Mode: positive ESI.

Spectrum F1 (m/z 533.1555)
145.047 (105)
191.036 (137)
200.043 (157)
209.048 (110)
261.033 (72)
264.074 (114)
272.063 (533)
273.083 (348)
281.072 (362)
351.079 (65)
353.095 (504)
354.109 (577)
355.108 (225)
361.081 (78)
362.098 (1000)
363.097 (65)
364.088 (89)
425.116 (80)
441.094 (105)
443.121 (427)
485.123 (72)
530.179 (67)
Mass differences fit C6H12O6 to 353.095, C12H20O10 to 209.048. Retention 0.3 min.

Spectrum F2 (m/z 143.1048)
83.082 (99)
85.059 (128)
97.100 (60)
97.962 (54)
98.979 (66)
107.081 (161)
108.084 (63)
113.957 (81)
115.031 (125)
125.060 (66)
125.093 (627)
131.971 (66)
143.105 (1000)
Ion formula probably C6H16NaO2+. Another ion of the same compound would help confirm this. Retention 1.5 min.

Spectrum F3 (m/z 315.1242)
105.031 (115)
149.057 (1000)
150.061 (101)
[M+H]+ of C18H18O5, probably Diethylene glycol dibenzoate, O=C(OCCOCCOC(=O)c1ccccc1)c1ccccc1. Confidence 0.89. Retention 1.7 min.
Structure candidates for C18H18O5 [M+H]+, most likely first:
89% Diethylene glycol dibenzoate, O=C(OCCOCCOC(=O)c1ccccc1)c1ccccc1
11% something else
Peaks:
105.031: C7H5O+ benzoyl
149.057: C9H9O2+ (*CCOC(=O)c1ccccc1)

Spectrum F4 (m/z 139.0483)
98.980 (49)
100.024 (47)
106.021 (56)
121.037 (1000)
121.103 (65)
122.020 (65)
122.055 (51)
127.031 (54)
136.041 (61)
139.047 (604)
Ion formula probably C4H8N2NaO2+. Confidence 0.60. Retention 0.3 min.
Peaks:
121.037: C4H6N2NaO+ (loss of H2O)
122.020: C4H5NNaO2+ (loss of NH3)
139.047: C4H8N2NaO2+ precursor

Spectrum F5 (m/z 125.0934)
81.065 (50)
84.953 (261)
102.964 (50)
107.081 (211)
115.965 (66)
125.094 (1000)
Ion formula probably C6H14NaO+. A better scan would help confirm this. Retention 1.5 min.

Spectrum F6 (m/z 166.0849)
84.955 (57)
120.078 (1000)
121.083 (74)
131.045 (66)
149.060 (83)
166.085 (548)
Ion formula probably C9H12NO2+. A better scan would help confirm this. Retention 0.6 min.

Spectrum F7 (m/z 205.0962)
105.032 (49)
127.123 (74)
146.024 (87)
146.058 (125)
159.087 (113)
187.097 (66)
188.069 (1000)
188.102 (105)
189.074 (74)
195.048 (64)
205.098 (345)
[M+H]+ of C11H12N2O2, probably Tryptophan, NC(Cc1c[nH]c2ccccc12)C(=O)O. Class: Indoles and derivatives. Confidence 0.75. Retention 1.3 min.
Structure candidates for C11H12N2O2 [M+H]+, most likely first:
75% Tryptophan, NC(Cc1c[nH]c2ccccc12)C(=O)O
25% something else
Peaks:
105.032: C7H5O+
146.058: C9H8NO+ (loss of C2H5NO)
188.069: C11H10NO2+ (loss of NH3)
205.098: C11H13N2O2+ precursor

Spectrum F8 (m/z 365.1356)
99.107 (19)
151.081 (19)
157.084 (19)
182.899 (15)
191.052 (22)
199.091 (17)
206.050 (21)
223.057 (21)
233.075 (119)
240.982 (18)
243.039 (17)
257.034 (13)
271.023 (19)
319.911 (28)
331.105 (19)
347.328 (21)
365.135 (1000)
Ion formula probably C20H22NaO5+. Another ion of the same compound would help confirm this. Retention 1.0 min.

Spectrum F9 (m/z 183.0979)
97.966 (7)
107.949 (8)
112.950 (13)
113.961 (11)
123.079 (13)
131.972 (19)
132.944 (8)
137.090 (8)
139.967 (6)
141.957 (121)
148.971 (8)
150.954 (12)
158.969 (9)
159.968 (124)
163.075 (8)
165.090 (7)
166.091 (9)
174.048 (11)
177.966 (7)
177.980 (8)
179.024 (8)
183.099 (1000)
Reads as inorganic or metal-containing ion. Confidence 0.80. Retention 1.5 min.

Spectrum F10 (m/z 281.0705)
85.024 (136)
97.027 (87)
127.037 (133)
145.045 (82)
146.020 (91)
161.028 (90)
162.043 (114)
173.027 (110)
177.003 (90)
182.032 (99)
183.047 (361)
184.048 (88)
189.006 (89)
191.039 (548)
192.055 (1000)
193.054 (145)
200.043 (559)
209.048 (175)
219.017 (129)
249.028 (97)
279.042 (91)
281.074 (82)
Likely calcium adduct ion: CaC12H17O5+. Confidence 0.55. Retention 0.2 min.

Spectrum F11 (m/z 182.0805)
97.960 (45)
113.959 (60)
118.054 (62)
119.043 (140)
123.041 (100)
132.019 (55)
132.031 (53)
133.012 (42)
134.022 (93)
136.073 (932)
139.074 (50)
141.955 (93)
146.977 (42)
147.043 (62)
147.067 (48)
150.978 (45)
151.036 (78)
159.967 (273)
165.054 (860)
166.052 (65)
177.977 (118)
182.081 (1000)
[M+H]+ of C9H11NO3: Tyrosine, NC(Cc1ccc(O)cc1)C(=O)O. Class: Carboxylic acids and derivatives. A better scan would help confirm this. Confidence 0.91. Retention 0.4 min.
Structure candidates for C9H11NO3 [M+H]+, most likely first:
91% Tyrosine, NC(Cc1ccc(O)cc1)C(=O)O
9% something else
Peaks:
134.022: C7H4NO2+ (loss of C2H8O)
136.073: C8H10NO+ tyrosine immonium
139.074: C8H11O2+ (loss of HNCO)
147.043: C9H7O2+ (loss of H2O + NH3)
165.054: C9H9O3+ (loss of NH3)
182.081: C9H12NO3+ precursor

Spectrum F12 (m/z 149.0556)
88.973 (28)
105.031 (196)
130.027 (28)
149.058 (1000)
Ion formula probably C7H10NaO2+. A better scan would help confirm this. Confidence 0.75. Retention 1.0 min.
Peaks:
105.031: C5H6NaO+ (loss of C2H4O)
149.058: C7H10NaO2+ precursor

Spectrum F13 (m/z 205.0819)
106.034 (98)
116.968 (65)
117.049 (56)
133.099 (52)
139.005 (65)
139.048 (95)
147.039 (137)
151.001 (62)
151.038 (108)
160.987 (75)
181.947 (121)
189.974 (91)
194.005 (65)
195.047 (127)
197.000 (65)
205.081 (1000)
Ion formula probably C10H14NaO3+. A better scan would help confirm this. Retention 2.0 min.

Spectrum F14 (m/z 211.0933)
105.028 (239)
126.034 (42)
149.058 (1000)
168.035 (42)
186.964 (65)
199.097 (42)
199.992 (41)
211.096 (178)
Ion formula probably C9H16NaO4+. A better scan would help confirm this. Confidence 0.80. Retention 0.5 min.

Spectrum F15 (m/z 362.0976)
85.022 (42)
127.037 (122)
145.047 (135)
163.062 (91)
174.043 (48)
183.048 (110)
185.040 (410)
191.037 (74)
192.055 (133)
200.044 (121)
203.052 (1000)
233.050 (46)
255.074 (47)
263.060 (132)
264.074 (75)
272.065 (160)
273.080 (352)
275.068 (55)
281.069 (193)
Mass differences fit C6H10O5 to 200.044. Tentative formulas, best first: C16H16N3O7+ 0.29. Retention 0.2 min.

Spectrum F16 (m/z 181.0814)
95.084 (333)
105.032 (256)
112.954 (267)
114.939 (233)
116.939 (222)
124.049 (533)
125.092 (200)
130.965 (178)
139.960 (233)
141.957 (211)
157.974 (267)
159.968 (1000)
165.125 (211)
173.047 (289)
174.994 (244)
Reads as inorganic or metal-containing ion. A better scan would help confirm this. Confidence 0.67. Retention 1.6 min.

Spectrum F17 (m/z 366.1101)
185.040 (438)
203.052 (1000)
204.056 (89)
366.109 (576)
Tentative formulas, best first: C22H15F3NO+ 0.32. Retention 0.3 min.

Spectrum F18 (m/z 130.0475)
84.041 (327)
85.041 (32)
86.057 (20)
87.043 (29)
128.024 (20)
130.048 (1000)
Composition C3H9NNaO3+; not identified further. A better scan would help confirm this. Confidence 0.94. Retention 0.3 min.
Peaks:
84.041: C2H7NNaO+ (loss of CH2O2)
130.048: C3H9NNaO3+ precursor

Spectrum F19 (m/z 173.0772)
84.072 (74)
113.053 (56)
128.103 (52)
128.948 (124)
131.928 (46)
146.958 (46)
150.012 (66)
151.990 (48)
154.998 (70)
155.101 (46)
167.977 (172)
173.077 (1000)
Ion formula probably C6H14NaO4+. Another ion of the same compound would help confirm this. Retention 0.5 min.

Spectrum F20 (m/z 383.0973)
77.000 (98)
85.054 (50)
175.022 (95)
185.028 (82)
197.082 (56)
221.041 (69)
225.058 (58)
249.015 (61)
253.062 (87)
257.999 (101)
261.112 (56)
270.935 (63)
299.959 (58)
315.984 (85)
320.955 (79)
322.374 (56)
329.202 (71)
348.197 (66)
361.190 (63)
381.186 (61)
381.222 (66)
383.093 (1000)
Ion formula probably C15H20NaO10+. A better scan would help confirm this. Retention 1.8 min.

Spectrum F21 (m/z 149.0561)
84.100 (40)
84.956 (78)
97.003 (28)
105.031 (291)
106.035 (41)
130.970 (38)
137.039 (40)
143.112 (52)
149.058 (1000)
Ion formula probably C7H10NaO2+. A better scan would help confirm this. Confidence 0.72. Retention 1.6 min.
Peaks:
105.031: C5H6NaO+ (loss of C2H4O)
149.058: C7H10NaO2+ precursor

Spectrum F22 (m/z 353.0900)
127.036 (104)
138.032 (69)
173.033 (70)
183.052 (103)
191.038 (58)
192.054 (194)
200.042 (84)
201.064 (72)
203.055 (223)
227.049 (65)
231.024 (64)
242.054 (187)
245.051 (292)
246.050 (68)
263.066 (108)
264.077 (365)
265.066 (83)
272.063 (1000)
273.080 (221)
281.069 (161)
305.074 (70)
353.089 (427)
Tentative formulas, best first: C14H17N4O5S+ 0.18. Retention 0.2 min.

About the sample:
Source: Homo sapiens
Instrument: maXis
Clinical group: healthy
Material: skin
Data set: DrugMetabolism
MassIVE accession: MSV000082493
